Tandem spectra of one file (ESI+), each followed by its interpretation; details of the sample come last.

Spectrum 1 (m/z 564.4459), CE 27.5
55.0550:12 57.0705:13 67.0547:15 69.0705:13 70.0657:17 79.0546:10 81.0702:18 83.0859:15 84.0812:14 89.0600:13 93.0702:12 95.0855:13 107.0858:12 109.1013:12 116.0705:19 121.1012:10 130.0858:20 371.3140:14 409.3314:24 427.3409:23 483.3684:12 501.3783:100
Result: Ranked ion formulas (unconfirmed): C30H62NO8+ (80% of fragment height). If C30H62NO8+: assigned ions: 501.3783 C28H53O7+, 483.3684 C28H51O6+, 121.1012 C9H13+, 109.1013 C8H13+, 107.0858 C8H11+, 95.0855 C7H11+, 93.0702 C7H9+, 83.0859 C6H11+, 81.0702 C6H9+, 79.0546 C6H7+, 69.0705 C5H9+, 67.0547 C5H7+, 57.0705 C4H9+, 55.0550 C4H7+. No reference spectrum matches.

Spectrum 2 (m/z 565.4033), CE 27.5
67.0549:18[C5H7+] 81.0705:26[C6H9+] 91.0547:23[C7H7+] 93.0703:30[C7H9+] 95.0859:24[C7H11+] 105.0701:45[C8H9+] 107.0858:23[C8H11+] 119.0856:45[C9H11+] 121.1012:34[C9H13+] 131.0854:19[C10H11+] 133.1011:29[C10H13+] 143.0853:20[C11H11+] 145.1010:29[C11H13+] 157.1011:30[C12H13+] 159.1168:15[C12H15+] 167.1066:16[C10H15O2+] 169.1010:16[C13H13+] 171.1166:18[C13H15+] 173.1323:18[C13H17+] 199.1477:16[C15H19+] 221.1538:17[C14H21O2+] 565.4027:100[precursor]
Result: [M+H]+ of C40H52O2; a weak lead is CC(C#CC1=C(C)CC(O)CC1(C)C)=CC=CC(C)=CC=CC=C(C)C=CC=C(C)C#CC1C(C)=CC(O)CC1(C)C or something close to it. Likely class: Prenol lipids. Confidence 0.51.
Candidates, with the chance of each: violaxanthin, CC(C=CC=C(C)C=CC12OC1(C)CC(O)CC2(C)C)=CC=CC=C(C)C=CC=C(C)C=CC12OC1(C)CC(O)CC2(C)C as [M+H-2H2O]+ 0.05; CC(C#CC1=C(C)CC(O)CC1(C)C)=CC=CC(C)=CC=CC=C(C)C=CC=C(C)C#CC1C(C)=CC(O)CC1(C)C as [M+H]+ 0.05; something else 0.90

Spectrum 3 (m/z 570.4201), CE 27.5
57.0706:92[C4H9+] 59.0499:28[C3H7O+] 69.0706:6[C5H9+] 71.0862:100[C5H11+] 81.0703:5[C6H9+] 85.1016:87[C6H13+] 87.0446:10[C4H7O2+] 89.0601:32[C4H9O2+] 99.1171:12[C7H15+] 103.0392:49[C4H7O3+] 117.0911:8[C6H13O2+] 133.0858:23[C6H13O3+] 141.1635:10[C10H21+] 147.0652:8[C6H11O4+] 177.1118:9[C8H17O4+] 191.0910:9[C8H15O5+] 199.2053:30[C13H27O+] 235.1172:5[C10H19O6+] 257.2471:16[C16H33O2+] 297.1537:15[C12H25O8+] 355.1951:6 570.4180:7[precursor]
Result: Likely formula C28H56O10 ([M+NH4]+, ion C28H60NO10+). Likely class: Carboxylic acids and derivatives. Confidence 0.90.

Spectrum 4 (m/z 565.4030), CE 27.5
67.0549:27[C5H7+] 69.0705:17[C5H9+] 79.0548:19[C6H7+] 81.0704:33[C6H9+] 91.0546:29[C7H7+] 93.0704:43[C7H9+] 95.0859:29[C7H11+] 105.0701:50[C8H9+] 107.0858:30[C8H11+] 109.1016:20[C8H13+] 119.0856:48[C9H11+] 121.1012:39[C9H13+] 131.0853:19[C10H11+] 133.1012:35[C10H13+] 143.0855:21[C11H11+] 145.1010:33[C11H13+] 157.1009:35[C12H13+] 159.1165:17[C12H15+] 183.1165:18[C14H15+] 197.1325:17[C15H17+] 221.1538:21[C14H21O2+] 565.4036:100[precursor]
Result: [M+H]+ of C40H52O2; a weak lead is CC(C#CC1=C(C)CC(O)CC1(C)C)=CC=CC(C)=CC=CC=C(C)C=CC=C(C)C#CC1C(C)=CC(O)CC1(C)C or something close to it. Likely class: Prenol lipids. Confidence 0.51.
Candidates, with the chance of each: violaxanthin, CC(C=CC=C(C)C=CC12OC1(C)CC(O)CC2(C)C)=CC=CC=C(C)C=CC=C(C)C=CC12OC1(C)CC(O)CC2(C)C as [M+H-2H2O]+ 0.05; CC(C#CC1=C(C)CC(O)CC1(C)C)=CC=CC(C)=CC=CC=C(C)C=CC=C(C)C#CC1C(C)=CC(O)CC1(C)C as [M+H]+ 0.05; something else 0.90

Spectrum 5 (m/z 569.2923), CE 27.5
55.0550:1[C4H7+] 70.9265:1 79.0549:1[C6H7+] 81.0705:1[C6H9+] 83.0497:1[C5H7O+] 83.0860:1[C6H11+] 93.0703:1[C7H9+] 105.0702:1[C8H9+] 107.0860:1[C8H11+] 111.0443:1[C6H7O2+] 119.0861:1[C9H11+] 121.1016:1[C9H13+] 185.0420:1[C6H10NaO5+] 203.0519:1[C6H12NaO6+] 259.0794:2[C9H16NaO7+] 331.0993:2[C12H20NaO9+] 387.1628:1[C16H28NaO9+] 407.2396:2[C21H36NaO6+] 441.2082:3 443.2258:1[C20H36NaO9+] 499.2157:1[C22H36NaO11+ (loss of C5H10)] 569.2923:100[precursor]
Result: Likely formula C27H46O11 ([M+Na]+, ion C27H46NaO11+). Confidence 0.83.

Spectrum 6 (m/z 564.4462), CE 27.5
55.0550:17[C4H7+] 57.0343:10[C3H5O+] 57.0707:22[C4H9+] 67.0550:21[C5H7+] 69.0705:23[C5H9+] 71.0861:13[C5H11+] 79.0549:9[C6H7+] 81.0705:31[C6H9+] 83.0861:23[C6H11+] 93.0704:13[C7H9+] 95.0860:32[C7H11+] 97.1014:15[C7H13+] 107.0858:11[C8H11+] 109.1014:15[C8H13+] 119.0859:9[C9H11+] 121.1013:18[C9H13+] 135.1166:11[C10H15+] 399.3464:20[C24H47O4+] 437.3625:20[C27H49O4+] 455.3733:24[C27H51O5+] 511.3998:19[C30H55O6+ (loss of 2 H2O + NH3)] 529.4094:100[C30H57O7+ (loss of H2O + NH3)]
Result: [M+NH4]+ of C30H58O8; a weak lead is bis(2,3-dihydroxypropyl) tetracosanedioate, O=C(CCCCCCCCCCCCCCCCCCCCCCC(=O)OCC(O)CO)OCC(O)CO or something close to it. Confidence 0.50.
Candidates for C30H58O8 [M+NH4]+, with the chance of each: bis(2,3-dihydroxypropyl) tetracosanedioate, O=C(CCCCCCCCCCCCCCCCCCCCCCC(=O)OCC(O)CO)OCC(O)CO 0.13; CC(=CCC(=O)OCC(O)COCC(O)COCC(O)CO)CCCC(C)CCCC(C)CCCC(C)C 0.04; something else 0.83

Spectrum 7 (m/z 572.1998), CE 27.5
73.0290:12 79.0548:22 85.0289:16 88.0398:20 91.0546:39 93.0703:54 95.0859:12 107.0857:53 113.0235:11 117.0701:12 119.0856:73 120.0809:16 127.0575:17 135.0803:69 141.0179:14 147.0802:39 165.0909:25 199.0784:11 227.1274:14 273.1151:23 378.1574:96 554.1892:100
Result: Neutral losses: H2O to 554.1892. Fragments with one fitting formula: 135.0803 C9H11O+, 120.0809 C8H10N+, 119.0856 C9H11+, 117.0701 C9H9+, 113.0235 C5H5O3+, 107.0857 C8H11+, 95.0859 C7H11+, 93.0703 C7H9+, 91.0546 C7H7+, 88.0398 C3H6NO2+, 85.0289 C4H5O2+, 79.0548 C6H7+, 73.0290 C3H5O2+. Possible markers: 120.0809 (phenylalanine immonium), 91.0546 (benzyl or tropylium). Ranked ion formulas (unconfirmed): C24H35N3O11P+ (96% of fragment height); C29H31N3NaO8+ (96% of fragment height). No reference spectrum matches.

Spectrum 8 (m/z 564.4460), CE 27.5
55.0551:13[C4H7+] 57.0343:6[C3H5O+] 57.0707:20[C4H9+] 67.0549:19[C5H7+] 69.0706:22[C5H9+] 71.0862:14[C5H11+] 79.0548:8[C6H7+] 81.0704:26[C6H9+] 83.0861:20[C6H11+] 85.1018:7[C6H13+] 93.0704:10[C7H9+] 95.0859:27[C7H11+] 97.1015:14[C7H13+] 107.0857:9[C8H11+] 109.1014:13[C8H13+] 121.1013:11[C9H13+] 135.1167:10[C10H15+] 399.3461:15[C24H47O4+] 437.3617:28[C27H49O4+] 455.3723:23[C27H51O5+] 511.3984:11[C30H55O6+ (loss of 2 H2O + NH3)] 529.4094:100[C30H57O7+ (loss of H2O + NH3)]
Result: [M+NH4]+ of C30H58O8; a weak lead is bis(2,3-dihydroxypropyl) tetracosanedioate, O=C(CCCCCCCCCCCCCCCCCCCCCCC(=O)OCC(O)CO)OCC(O)CO or something close to it. Confidence 0.50.
Candidates for C30H58O8 [M+NH4]+, with the chance of each: bis(2,3-dihydroxypropyl) tetracosanedioate, O=C(CCCCCCCCCCCCCCCCCCCCCCC(=O)OCC(O)CO)OCC(O)CO 0.13; CC(=CCC(=O)OCC(O)COCC(O)COCC(O)CO)CCCC(C)CCCC(C)CCCC(C)C 0.04; something else 0.83

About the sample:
Source given for the study: Pithecellobium dulce
Instrument: Q Exactive
Title: Reference metabolome of Pithecellobium dulce, several tissues, redundant spectra removed
